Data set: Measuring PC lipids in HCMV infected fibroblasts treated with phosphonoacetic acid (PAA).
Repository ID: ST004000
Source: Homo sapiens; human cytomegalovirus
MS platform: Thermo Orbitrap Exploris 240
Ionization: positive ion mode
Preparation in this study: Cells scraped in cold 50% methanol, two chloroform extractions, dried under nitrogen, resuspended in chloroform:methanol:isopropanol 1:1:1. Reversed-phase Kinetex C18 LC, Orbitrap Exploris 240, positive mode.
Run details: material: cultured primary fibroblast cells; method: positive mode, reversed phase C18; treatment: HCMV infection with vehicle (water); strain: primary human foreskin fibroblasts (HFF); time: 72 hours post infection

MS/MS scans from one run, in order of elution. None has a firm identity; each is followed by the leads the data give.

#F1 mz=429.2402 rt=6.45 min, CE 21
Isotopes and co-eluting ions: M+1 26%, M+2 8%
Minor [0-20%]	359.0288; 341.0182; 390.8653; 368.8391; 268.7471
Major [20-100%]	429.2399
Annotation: Likely siloxane background ion. This scan alone may not settle the call.

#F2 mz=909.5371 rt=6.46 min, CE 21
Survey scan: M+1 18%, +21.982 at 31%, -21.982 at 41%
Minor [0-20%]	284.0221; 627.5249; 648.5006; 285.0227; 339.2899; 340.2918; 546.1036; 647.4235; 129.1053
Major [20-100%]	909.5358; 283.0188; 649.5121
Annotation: Tentatively the lipid PI 38:5 (C47H81O13P, [M+Na]+). What was isolated is the M+2 isotope of that ion.

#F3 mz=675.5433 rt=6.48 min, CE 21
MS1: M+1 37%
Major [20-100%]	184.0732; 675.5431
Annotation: Likely formula C37H75N2O6P ([M+H]+, ion C37H76N2O6P+). This scan alone may not settle the call.
Annotated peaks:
184.0732 C5H15NO4P+
675.5431 C37H76N2O6P+ (precursor)

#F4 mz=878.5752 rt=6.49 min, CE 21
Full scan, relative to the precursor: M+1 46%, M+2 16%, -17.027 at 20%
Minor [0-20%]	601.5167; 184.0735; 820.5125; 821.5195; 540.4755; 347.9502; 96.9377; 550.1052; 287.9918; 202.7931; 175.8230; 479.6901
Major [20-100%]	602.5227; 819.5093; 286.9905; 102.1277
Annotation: Ion formula C45H85NO13P+; adduct and structure open. This scan alone may not settle the call.

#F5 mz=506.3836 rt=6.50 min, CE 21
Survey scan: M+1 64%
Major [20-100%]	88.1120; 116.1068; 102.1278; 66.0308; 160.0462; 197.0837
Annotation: Ion formula probably C30H52NO5+. This scan alone may not settle the call.
Annotated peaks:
88.1120 C5H14N+
102.1278 C6H16N+
116.1068 C6H14NO+
197.0837 C13H11NO+•

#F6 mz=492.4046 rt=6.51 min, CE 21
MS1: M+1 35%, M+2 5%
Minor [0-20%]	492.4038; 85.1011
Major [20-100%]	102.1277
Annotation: Tentatively CCCCCCNC(=O)CCC(C)C1CCC2C3C(O)CC4CC(O)CCC4(C)C3CC(O)C12C (C30H53NO4, [M+H]+).
Candidates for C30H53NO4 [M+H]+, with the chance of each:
CCCCCCNC(=O)CCC(C)C1CCC2C3C(O)CC4CC(O)CCC4(C)C3CC(O)C12C, p=51%
CCCCCCNC(=O)CCC(C)C1CCC2C3C(O)C(O)C4CC(O)CCC4(C)C3CCC12C (in silico), p=4%
none of these, p=45%
Annotated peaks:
85.1011 C6H13+
102.1277 C6H16N+
492.4038 C30H54NO4+ (precursor)

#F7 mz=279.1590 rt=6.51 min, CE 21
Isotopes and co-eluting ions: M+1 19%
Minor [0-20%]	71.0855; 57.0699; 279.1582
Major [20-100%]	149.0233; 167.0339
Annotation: Tentatively MEHP, CCCCC(CC)COC(=O)c1ccccc1C(=O)O (C16H22O4, [M+H]+). Likely class: Benzene and substituted derivatives.
Candidates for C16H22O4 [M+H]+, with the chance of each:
MEHP, CCCCC(CC)COC(=O)c1ccccc1C(=O)O, p=67%
Octyl hydrogen phthalate, CCCCCCCCOC(=O)c1ccccc1C(=O)O, p=4%
none of these, p=29%
Annotated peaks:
57.0699 C4H9+
71.0855 C5H11+
149.0233 C8H5O3+ (loss of C8H18O)
167.0339 C8H7O4+ (loss of C8H16)
279.1582 C16H23O4+ (precursor)

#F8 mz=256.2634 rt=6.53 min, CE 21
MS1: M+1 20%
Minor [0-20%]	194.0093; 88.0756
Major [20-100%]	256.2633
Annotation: Ion formula C16H34NO+; adduct and structure open. This scan alone may not settle the call.

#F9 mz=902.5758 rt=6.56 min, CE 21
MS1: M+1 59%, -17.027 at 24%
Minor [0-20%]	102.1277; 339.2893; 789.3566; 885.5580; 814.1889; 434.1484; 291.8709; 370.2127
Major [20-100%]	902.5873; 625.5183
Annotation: Ion formula probably C47H85NO13P+. Likely class: Glycerophospholipids. This ion alone may not settle the call.
Annotated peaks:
339.2893 C21H39O3+
370.2127 C23H30O4+•
434.1484 C22H27O7P+•

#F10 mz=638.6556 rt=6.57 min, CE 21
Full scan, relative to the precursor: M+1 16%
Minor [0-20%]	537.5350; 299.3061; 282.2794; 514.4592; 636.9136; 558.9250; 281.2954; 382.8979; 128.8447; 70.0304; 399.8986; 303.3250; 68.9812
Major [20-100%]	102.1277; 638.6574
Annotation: Formula candidates: C40H84N3O2+ (53% of fragment height). If C40H84N3O2+: peaks explained: 537.5350 C34H69N2O2+, 299.3061 C18H39N2O+, 282.2794 C18H36NO+, 281.2954 C18H37N2+, 102.1277 C6H16N+. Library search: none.

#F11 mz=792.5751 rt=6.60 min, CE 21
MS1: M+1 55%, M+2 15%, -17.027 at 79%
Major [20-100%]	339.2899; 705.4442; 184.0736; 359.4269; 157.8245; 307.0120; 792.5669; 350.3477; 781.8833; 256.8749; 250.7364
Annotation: Ion formula probably C42H83NO10P+.

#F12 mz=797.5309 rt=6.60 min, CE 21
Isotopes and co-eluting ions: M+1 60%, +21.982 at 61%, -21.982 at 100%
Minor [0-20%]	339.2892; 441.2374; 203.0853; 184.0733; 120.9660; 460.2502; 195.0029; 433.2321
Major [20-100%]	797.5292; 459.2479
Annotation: Ion formula probably C42H79NaO10P+.
Annotated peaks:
203.0853 C16H11+
339.2892 C21H39O3+
441.2374 C21H39NaO6P+
459.2479 C21H41NaO7P+
797.5292 C42H79NaO10P+ (precursor)

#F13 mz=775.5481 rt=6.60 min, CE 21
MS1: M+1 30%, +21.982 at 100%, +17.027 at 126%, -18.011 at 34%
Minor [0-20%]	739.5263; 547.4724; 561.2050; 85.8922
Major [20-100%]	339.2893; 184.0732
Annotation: Likely formula C42H79O10P ([M+H]+, ion C42H80O10P+). Likely class: Glycerophospholipids.
Annotated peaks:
184.0732 C9H12O4+•
339.2893 C21H39O3+
739.5263 C42H76O8P+ (loss of 2 H2O)

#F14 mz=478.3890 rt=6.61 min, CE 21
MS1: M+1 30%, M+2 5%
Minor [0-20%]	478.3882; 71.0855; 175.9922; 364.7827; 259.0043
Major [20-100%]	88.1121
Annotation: Ion formula probably C29H52NO4+. Likely class: Steroids and steroid derivatives.
Annotated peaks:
71.0855 C5H11+
88.1121 C5H14N+
478.3882 C29H52NO4+ (precursor)

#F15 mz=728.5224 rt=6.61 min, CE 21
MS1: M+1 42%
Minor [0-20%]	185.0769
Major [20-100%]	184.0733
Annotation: Likely formula C40H74NO8P ([M+H]+, ion C40H75NO8P+). Likely class: Glycerophospholipids.
Annotated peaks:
184.0733 C5H15NO4P+

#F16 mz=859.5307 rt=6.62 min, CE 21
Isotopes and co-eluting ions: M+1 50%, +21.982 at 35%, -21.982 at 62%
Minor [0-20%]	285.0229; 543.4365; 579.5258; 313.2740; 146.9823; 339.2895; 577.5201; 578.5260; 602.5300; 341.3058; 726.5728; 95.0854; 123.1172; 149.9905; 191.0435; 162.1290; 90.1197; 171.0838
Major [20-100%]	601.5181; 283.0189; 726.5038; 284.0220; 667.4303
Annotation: Tentatively the lipid PI 34:1 (C43H81O13P, [M+Na]+).
Annotated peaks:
146.9823 C2H5NaO4P+
283.0189 C6H13NaO9P+
313.2740 C19H37O3+
339.2895 C21H39O3+
341.3058 C21H41O3+
577.5201 C37H69O4+
667.4303 C35H65NaO8P+ (loss of C8H16O5)

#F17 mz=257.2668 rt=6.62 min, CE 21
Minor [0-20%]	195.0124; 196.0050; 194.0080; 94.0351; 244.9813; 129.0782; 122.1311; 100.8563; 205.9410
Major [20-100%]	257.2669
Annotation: Ion formula C16H34NO+; adduct and structure open. What was isolated is the M+1 isotope of that ion.

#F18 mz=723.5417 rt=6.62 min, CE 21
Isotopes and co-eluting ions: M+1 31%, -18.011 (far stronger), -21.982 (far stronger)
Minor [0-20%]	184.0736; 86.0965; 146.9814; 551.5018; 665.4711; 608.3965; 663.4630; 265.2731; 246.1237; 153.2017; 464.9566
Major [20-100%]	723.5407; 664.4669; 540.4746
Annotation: Tentatively the lipid SM 34:2;O2 (C39H77N2O6P, [M+Na]+).
Annotated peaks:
86.0965 C5H12N+
146.9814 C2H5NaO4P+
540.4746 C34H63NNaO2+ (loss of C5H14NO4P)
664.4669 C36H68NNaO6P+ (loss of C3H9N)
723.5407 C39H77N2NaO6P+ (precursor)

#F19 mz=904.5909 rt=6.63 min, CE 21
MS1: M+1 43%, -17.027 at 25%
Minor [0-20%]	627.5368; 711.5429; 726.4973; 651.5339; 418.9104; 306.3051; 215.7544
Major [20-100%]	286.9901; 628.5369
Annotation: Ion formula probably C47H87NO13P+.
Annotated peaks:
627.5368 C44H69NO+•
651.5339 C36H76O7P+
